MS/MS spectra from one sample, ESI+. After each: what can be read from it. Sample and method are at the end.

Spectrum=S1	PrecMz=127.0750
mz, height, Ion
56.9646, 4, 
65.0382, 4, 
71.0494, 20, C4H7O+ loss of C3H4O
77.0386, 6, C6H5+ loss of CH6O2
78.9972, 4, 
79.0543, 83, C6H7+ loss of CH4O2
80.0577, 3, 
81.0699, 93, C6H9+ loss of CH2O2
82.0651, 4, 
84.9599, 100, 
91.0544, 3, 
97.0071, 3, 
105.0449, 9, 
109.0646, 11, C7H9O+ loss of H2O
116.9310, 3, 
END
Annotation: Likely formula C7H10O2 ([M+H]+, ion C7H11O2+). (p = 0.98). Observed at 11.7 min.

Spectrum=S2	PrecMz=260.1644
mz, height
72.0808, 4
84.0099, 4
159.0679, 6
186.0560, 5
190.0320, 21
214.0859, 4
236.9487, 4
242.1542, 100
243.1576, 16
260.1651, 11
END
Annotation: Losses from the precursor: H2O to 242.1542. Formula candidates: C16H22NO2+ 0.87. The first would be C16H21NO2 as [M+H]+. If C16H22NO2+: fragment formulas: 242.1542 C16H20NO+, 72.0808 C4H10N+. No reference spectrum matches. Observed at 11.7 min.

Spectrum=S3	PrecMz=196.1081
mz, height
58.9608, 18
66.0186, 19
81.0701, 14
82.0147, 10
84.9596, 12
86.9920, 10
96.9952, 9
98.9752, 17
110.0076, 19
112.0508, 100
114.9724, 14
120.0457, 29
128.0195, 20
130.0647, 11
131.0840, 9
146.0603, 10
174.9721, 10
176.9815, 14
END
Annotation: Composition C9H14N3O2+; not identified further. This scan alone may not settle the call. Observed at 11.7 min.

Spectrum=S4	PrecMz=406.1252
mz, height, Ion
172.0428, 17, C7H10NO2S+
201.1025, 100, C12H13N2O+
202.1059, 13, 
206.0307, 10, C7H12NO2S2+
306.0699, 98, C17H12N3OS+ loss of C2H12O2S
307.0535, 12, 
325.0636, 7, 
406.1261, 5, C19H24N3O3S2+ (precursor)
END
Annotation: Ion formula probably C19H24N3O3S2+. (p = 0.63). Observed at 11.8 min.

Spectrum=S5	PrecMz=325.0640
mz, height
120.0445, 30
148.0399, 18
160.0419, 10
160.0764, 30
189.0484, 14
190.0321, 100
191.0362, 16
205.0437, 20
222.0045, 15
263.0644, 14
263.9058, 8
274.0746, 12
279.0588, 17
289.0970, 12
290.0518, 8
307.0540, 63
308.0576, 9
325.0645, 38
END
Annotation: Losses from the precursor: H2O to 307.0540, CH2O2 to 279.0588. Formula candidates: C17H13N2O3S+ 0.75; C11H14N2NaO8+ 0.23. The first would be C17H12N2O3S as [M+H]+. If C17H13N2O3S+: fragments: 307.0540 C17H11N2O2S+, 279.0588 C16H11N2OS+, 263.0644 C16H11N2S+, 205.0437 C10H9N2OS+, 189.0484 C10H9N2S+, 148.0399 C8H6NO2+, 120.0445 C7H6NO+. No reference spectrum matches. Observed at 11.8 min.

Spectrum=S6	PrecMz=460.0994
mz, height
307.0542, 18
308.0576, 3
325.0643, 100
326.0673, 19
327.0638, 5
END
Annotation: Formula candidates: C15H23N3NaO10S+ 0.69. The first would be C15H23N3O10S as [M+Na]+. If C15H23N3NaO10S+: main product ions: 325.0643 C11H14N2NaO8+, 307.0542 C11H12N2NaO7+. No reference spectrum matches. Observed at 11.8 min.

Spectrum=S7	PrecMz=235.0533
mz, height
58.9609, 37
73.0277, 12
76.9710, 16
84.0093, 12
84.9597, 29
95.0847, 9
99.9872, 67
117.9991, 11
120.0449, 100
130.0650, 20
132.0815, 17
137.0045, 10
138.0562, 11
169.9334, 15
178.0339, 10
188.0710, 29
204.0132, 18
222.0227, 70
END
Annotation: Small ions: 132.0815 C9H10N+, 130.0650 C9H8N+. Possible markers: 130.0650 (indole methylene). No formula scored well. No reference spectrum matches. Observed at 11.8 min.

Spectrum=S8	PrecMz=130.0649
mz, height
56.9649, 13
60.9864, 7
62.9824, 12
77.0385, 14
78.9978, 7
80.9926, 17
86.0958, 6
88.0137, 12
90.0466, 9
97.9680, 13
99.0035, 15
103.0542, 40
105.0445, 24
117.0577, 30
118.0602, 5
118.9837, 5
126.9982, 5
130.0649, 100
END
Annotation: Likely formula C9H7N ([M+H]+, ion C9H8N+). Observed at 11.9 min.

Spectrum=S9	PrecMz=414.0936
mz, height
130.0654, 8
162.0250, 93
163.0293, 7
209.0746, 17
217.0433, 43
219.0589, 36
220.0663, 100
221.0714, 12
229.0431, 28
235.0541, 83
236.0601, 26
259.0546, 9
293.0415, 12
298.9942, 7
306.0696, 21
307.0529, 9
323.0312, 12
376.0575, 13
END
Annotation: Losses from the precursor: C3H9NO2 to 323.0312. Formula candidates: C20H20N3O3S2+ 0.75. The first would be C20H19N3O3S2 as [M+H]+. If C20H20N3O3S2+: fragment formulas: 323.0312 C17H11N2OS2+, 307.0529 C17H11N2O2S+, 306.0696 C17H12N3OS+, 293.0415 C13H13N2O2S2+, 259.0546 C13H11N2O2S+, 229.0431 C12H9N2OS+, 219.0589 C11H11N2OS+, 217.0433 C11H9N2OS+, 209.0746 C10H13N2OS+, 130.0654 C9H8N+. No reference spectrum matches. Observed at 11.9 min.

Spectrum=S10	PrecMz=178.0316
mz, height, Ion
56.9647, 4, 
57.9865, 1, 
58.9950, 9, C2H3S+ loss of C7H5NO
82.9803, 2, 
84.9597, 4, 
98.9759, 2, 
104.0079, 1, 
120.0444, 4, C7H6NO+ loss of C2H2S
121.0645, 4, 
122.0205, 1, 
131.0019, 2, 
136.0216, 2, C7H6NS+ loss of C2H2O
137.0051, 2, C7H5OS+ loss of C2H3N
140.9617, 1, 
149.0301, 1, 
150.0377, 26, C8H8NS+ loss of CO
151.0401, 2, 
178.0322, 100, C9H8NOS+ (precursor)
END
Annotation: Likely formula C9H7NOS ([M+H]+, ion C9H8NOS+). (p = 0.79). Observed at 12.2 min.

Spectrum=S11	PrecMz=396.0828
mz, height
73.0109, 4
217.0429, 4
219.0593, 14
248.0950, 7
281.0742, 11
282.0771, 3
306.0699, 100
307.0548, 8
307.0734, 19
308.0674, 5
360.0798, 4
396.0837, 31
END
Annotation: Formula candidates: C14H19N3NaO7S+ 0.27. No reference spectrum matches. Observed at 12.2 min.

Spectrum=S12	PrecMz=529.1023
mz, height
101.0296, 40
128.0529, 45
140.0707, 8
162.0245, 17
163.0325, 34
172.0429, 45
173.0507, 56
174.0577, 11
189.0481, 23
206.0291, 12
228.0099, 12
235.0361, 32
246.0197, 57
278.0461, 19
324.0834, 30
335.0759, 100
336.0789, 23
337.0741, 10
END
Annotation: Small ions: 140.0707 C7H10NO2+. No formula scored well. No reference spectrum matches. Observed at 12.2 min.

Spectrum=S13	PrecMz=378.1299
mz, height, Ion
172.0431, 20, C7H10NO2S+
173.1075, 100, C11H13N2+
174.1113, 14, 
206.0310, 8, C7H12NO2S2+ loss of C11H12N2
207.0953, 35, C11H15N2S+ loss of C7H9NO2S
208.0982, 5, 
378.1306, 6, C18H24N3O2S2+ (precursor)
END
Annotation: Ion formula probably C18H24N3O2S2+. (p = 0.51). Observed at 12.3 min.

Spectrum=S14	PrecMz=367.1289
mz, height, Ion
162.0549, 7, C9H8NO2+
170.0605, 6, C11H8NO+ loss of C9H11NO4
180.0654, 11, C9H10NO3+ loss of C11H9NO2
186.0558, 7, C11H8NO2+ loss of C9H11NO3
188.0706, 78, C11H10NO2+ loss of C9H9NO3
189.0745, 13, 
206.0814, 15, C11H12NO3+ loss of C9H7NO2
212.0708, 8, C13H10NO2+ loss of C7H9NO3
216.0658, 5, C12H10NO3+ loss of C8H9NO2
289.0960, 4, 
303.1139, 5, C19H15N2O2+ loss of CH2O2 + H2O
317.0952, 8, 
329.0942, 7, 
331.1065, 24, 
349.1190, 100, C20H17N2O4+ loss of H2O
350.1225, 21, 
351.1258, 4, 
367.1301, 8, C20H19N2O5+ (precursor)
END
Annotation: Ion formula probably C20H19N2O5+. (p = 0.82). Observed at 12.4 min.

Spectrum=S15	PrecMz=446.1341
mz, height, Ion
120.0445, 34, C7H6NO+
121.0279, 20, C7H5O2+
148.0397, 9, C8H6NO2+
161.0713, 28, C9H9N2O+
179.0834, 11, 
217.0437, 45, 
263.0823, 19, C16H11N2O2+ loss of C8H9NO4
281.0926, 25, C16H13N2O3+ loss of C8H7NO3
282.0991, 9, 
287.1181, 12, C19H15N2O+ loss of C5H5NO5
290.0919, 72, C17H12N3O2+ loss of C7H8O4
291.0772, 30, C17H11N2O3+ loss of C7H9NO3
291.0956, 11, 
308.1030, 38, C17H14N3O3+ loss of C7H6O3
326.1139, 100, C17H16N3O4+ loss of C7H4O2
327.1163, 27, 
392.1036, 21, C24H14N3O3+ loss of 3 H2O
410.1154, 15, C24H16N3O4+ loss of 2 H2O
END
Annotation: Ion formula probably C24H20N3O6+. (p = 0.65). Observed at 12.4 min.

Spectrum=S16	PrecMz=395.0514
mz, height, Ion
120.0449, 1, 
190.0322, 9, 
214.0321, 3, C12H8NOS+ loss of C8H7NO2S
215.0394, 2, 
234.0048, 28, C11H8NOS2+ loss of C9H7NO2
235.0077, 3, 
236.0006, 2, 
248.0202, 4, C12H10NOS2+ loss of C8H5NO2
292.0103, 1, C13H10NO3S2+ loss of C7H5N
306.0704, 2, 
367.0372, 1, 
377.0416, 7, C20H13N2O2S2+ loss of H2O
378.0440, 1, 
379.0432, 2, 
395.0526, 100, C20H15N2O3S2+ (precursor)
END
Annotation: Ion formula probably C20H15N2O3S2+. (p = 0.64). Observed at 12.4 min.

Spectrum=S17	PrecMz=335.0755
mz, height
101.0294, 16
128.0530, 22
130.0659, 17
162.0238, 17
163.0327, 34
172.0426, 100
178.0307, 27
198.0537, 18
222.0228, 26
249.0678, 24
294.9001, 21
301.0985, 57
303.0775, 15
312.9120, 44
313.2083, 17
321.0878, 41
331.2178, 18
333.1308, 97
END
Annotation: Small ions: 130.0659 C9H8N+. Possible markers: 130.0659 (indole methylene). No formula scored well. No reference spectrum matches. Observed at 12.4 min.

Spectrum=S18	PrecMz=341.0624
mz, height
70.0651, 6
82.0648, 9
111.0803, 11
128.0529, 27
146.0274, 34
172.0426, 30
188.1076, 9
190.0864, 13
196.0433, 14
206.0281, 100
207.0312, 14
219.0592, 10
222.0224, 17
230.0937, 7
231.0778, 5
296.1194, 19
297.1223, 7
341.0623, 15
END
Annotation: Small ions: 111.0803 C7H11O+, 82.0648 C5H8N+, 70.0651 C4H8N+. No formula scored well. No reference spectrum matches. Observed at 12.7 min.

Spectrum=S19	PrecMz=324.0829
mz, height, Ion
70.0649, 9, C4H8N+
82.0650, 8, C5H8N+
90.0372, 17, C3H8NS+
100.0218, 12, C4H6NS+
120.0448, 10, C7H6NO+
128.0529, 71, C6H10NS+ loss of C8H8N2O2S
146.0274, 22, C5H8NO2S+ loss of C9H10N2S
172.0430, 62, C7H10NO2S+ loss of C7H8N2S
178.0317, 11, C9H8NOS+ loss of C5H10N2OS
189.0483, 100, C10H9N2S+ loss of C4H9NO2S
190.0325, 59, 
190.0513, 12, 
191.0407, 9, 
192.0477, 14, C10H10NOS+ loss of C4H8N2OS
206.0309, 13, C7H12NO2S2+ loss of C7H6N2
218.0741, 8, C11H12N3S+ loss of C3H6O2S
219.0587, 26, C11H11N2OS+ loss of C3H7NOS
324.0836, 9, C14H18N3O2S2+ (precursor)
END
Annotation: Likely formula C14H17N3O2S2 ([M+H]+, ion C14H18N3O2S2+). (p = 0.83). Observed at 12.8 min.

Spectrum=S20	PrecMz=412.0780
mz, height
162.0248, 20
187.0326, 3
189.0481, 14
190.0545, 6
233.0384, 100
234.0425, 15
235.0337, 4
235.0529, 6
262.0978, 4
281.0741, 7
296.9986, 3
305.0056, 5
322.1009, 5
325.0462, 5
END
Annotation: Formula candidates: C20H18N3O3S2+ 0.66. If C20H18N3O3S2+: main product ions: 325.0462 C17H13N2OS2+, 322.1009 C18H16N3OS+, 305.0056 C13H9N2O3S2+, 281.0741 C16H13N2OS+, 235.0529 C11H11N2O2S+, 189.0481 C10H9N2S+. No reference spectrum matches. Observed at 12.9 min.

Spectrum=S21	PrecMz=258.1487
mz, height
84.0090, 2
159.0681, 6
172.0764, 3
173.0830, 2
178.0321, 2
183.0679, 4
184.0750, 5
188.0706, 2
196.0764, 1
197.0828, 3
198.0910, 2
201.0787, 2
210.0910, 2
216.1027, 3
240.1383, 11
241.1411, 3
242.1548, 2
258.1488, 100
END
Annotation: Losses from the precursor: H2O to 240.1383, C3H6 to 216.1027. No formula scored well. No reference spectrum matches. Observed at 13.0 min.

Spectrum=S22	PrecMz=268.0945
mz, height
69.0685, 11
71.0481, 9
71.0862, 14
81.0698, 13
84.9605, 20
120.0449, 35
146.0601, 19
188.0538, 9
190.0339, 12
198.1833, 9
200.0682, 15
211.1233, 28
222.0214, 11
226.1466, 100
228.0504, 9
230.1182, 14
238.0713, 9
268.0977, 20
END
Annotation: Small ions: 81.0698 C6H9+, 71.0862 C5H11+. No formula scored well. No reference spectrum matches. Observed at 13.0 min.

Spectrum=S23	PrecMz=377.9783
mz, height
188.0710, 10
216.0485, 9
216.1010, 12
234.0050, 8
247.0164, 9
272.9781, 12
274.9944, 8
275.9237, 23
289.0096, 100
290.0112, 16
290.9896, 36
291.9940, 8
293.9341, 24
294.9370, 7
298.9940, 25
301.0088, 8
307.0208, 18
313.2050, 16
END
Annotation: Reads as iron adduct ion (FeC12H15O8Cl+). (p = 0.82). Observed at 13.1 min.

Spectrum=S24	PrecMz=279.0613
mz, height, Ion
100.0216, 7, C4H6NS+ loss of C9H9NOS
102.0372, 19, C4H8NS+ loss of C9H7NOS
147.0556, 4, C8H7N2O+ loss of C5H8S2
178.0323, 24, C9H8NOS+ loss of C4H7NS
190.0325, 10, 
191.0392, 4, 
203.1182, 13, C12H15N2O+ loss of CS2
219.0590, 100, C11H11N2OS+ loss of C2H4S
220.0620, 14, 
221.0547, 4, 
222.0042, 4, C10H8NOS2+ loss of C3H7N
279.0632, 6, C13H15N2OS2+ (precursor)
END
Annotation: Likely formula C13H14N2OS2 ([M+H]+, ion C13H15N2OS2+). (p = 0.89). Observed at 13.2 min.

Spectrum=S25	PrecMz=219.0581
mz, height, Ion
70.9948, 16, C3H3S+ loss of C8H8N2O
88.0394, 20, 
98.9577, 4, 
100.0218, 10, C4H6NS+ loss of C7H5NO
120.0446, 8, C7H6NO+ loss of C4H5NS
174.0556, 4, 
178.0320, 10, C9H8NOS+ loss of C2H3N
190.0323, 100, 
191.0359, 10, 
202.0860, 17, 
219.0591, 48, C11H11N2OS+ (precursor)
END
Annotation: Ion formula probably C11H11N2OS+. (p = 0.82). Observed at 13.2 min.

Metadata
Organism: Pseudomonas aeruginosa
MS platform: maXis
Preparation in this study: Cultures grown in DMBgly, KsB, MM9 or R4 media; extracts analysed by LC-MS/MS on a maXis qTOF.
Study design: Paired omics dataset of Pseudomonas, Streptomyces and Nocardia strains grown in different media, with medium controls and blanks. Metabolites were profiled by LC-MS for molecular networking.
Strain: TUEPA
Medium: DMBgly
Dataset: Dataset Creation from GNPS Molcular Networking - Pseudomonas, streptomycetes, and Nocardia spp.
